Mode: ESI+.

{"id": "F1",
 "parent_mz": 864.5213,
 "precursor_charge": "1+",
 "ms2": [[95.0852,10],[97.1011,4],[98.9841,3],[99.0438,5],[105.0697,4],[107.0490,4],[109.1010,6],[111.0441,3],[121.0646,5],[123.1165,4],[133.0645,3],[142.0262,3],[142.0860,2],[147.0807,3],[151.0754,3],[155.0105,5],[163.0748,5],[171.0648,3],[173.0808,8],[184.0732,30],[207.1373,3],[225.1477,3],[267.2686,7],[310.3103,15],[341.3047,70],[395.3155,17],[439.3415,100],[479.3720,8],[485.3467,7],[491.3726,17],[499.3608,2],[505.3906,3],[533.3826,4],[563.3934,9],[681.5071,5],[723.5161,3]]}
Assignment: Small ions: 109.1010 C8H13+, 95.0852 C7H11+. tR 30.6 min.

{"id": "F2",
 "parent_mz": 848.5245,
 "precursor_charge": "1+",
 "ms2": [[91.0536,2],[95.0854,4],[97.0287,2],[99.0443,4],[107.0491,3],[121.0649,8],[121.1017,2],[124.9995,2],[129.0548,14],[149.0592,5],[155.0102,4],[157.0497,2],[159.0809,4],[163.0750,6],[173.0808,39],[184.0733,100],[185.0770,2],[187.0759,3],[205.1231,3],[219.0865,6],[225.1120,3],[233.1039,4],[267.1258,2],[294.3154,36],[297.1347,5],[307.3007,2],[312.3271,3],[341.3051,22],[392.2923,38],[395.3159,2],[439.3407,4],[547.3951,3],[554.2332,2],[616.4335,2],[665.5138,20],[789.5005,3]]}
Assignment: Small ions: 129.0548 C6H9O3+, 121.0649 C8H9O+. tR 32.2 min.

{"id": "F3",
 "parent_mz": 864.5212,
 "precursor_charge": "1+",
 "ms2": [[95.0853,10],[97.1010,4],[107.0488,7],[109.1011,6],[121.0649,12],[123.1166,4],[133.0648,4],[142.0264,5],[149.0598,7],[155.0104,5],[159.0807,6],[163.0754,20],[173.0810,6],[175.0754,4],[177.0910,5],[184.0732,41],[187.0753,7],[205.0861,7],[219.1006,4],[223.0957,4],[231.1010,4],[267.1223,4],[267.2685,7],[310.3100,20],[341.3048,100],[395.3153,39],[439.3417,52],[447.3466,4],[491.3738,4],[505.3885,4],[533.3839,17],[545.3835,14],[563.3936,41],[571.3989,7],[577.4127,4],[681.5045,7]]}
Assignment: Small ions: 121.0649 C8H9O+, 109.1011 C8H13+, 95.0853 C7H11+. tR 29.5 min.

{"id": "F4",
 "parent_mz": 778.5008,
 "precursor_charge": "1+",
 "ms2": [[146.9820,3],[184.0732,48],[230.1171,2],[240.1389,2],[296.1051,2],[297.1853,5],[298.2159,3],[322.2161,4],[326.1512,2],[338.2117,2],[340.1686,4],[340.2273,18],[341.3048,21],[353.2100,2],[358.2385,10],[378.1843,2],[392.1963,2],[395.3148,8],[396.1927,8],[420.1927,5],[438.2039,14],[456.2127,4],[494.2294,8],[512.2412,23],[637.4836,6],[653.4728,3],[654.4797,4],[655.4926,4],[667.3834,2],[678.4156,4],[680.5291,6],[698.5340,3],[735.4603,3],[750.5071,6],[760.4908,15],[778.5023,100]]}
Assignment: Unassigned. tR 31.7 min.

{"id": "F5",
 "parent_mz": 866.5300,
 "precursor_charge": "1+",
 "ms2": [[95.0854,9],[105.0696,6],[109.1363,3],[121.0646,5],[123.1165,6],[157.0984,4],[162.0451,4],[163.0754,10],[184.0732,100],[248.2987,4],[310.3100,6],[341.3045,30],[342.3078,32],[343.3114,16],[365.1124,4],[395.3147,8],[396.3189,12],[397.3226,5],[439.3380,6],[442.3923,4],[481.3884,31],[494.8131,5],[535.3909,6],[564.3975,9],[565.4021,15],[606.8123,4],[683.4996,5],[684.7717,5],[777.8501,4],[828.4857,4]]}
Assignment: Small ions: 123.1165 C9H15+, 105.0696 C8H9+, 95.0854 C7H11+. tR 29.3 min.

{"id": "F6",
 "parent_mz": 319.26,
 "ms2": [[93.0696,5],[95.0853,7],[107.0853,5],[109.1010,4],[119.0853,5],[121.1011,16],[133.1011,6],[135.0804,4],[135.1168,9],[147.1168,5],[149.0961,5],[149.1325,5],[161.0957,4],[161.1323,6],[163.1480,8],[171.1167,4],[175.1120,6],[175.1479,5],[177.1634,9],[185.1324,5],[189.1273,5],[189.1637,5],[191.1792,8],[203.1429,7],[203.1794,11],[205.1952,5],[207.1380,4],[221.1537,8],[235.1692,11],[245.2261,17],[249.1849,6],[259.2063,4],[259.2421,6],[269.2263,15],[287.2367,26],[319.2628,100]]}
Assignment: Small ions: 119.0853 C9H11+, 109.1010 C8H13+, 107.0853 C8H11+, 95.0853 C7H11+, 93.0696 C7H9+. tR 32.2 min.

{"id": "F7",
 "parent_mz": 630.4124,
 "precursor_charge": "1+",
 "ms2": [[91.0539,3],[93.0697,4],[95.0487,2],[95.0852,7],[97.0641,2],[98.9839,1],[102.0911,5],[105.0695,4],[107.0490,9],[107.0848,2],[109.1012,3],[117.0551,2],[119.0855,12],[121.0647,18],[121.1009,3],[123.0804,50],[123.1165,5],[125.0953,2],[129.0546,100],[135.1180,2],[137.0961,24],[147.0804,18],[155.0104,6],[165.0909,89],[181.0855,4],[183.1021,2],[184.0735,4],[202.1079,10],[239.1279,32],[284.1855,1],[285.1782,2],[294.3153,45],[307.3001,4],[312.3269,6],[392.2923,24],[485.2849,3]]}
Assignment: Small ions: 123.1165 C9H15+, 119.0855 C9H11+, 95.0852 C7H11+. tR 28.4 min.

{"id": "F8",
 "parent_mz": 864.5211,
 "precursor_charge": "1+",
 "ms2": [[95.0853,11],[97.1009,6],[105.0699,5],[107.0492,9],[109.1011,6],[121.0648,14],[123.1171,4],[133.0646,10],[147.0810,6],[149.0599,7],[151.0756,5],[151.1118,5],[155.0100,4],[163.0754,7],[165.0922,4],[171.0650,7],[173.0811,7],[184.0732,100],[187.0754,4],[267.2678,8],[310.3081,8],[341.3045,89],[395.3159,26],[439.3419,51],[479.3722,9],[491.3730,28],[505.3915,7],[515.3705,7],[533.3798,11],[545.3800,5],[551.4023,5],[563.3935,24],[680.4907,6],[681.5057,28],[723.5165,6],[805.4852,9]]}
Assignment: Small ions: 151.1118 C10H15O+, 109.1011 C8H13+, 105.0699 C8H9+, 97.1009 C7H13+, 95.0853 C7H11+. tR 31.6 min.

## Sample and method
Organism: Papio anubis
Mass spectrometer: LTQ Orbitrap Velos (Thermo Scientific)
Study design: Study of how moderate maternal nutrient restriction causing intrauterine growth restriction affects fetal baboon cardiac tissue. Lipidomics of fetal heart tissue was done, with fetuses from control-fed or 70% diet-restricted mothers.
Run details: material: fetal cardiac tissue
Data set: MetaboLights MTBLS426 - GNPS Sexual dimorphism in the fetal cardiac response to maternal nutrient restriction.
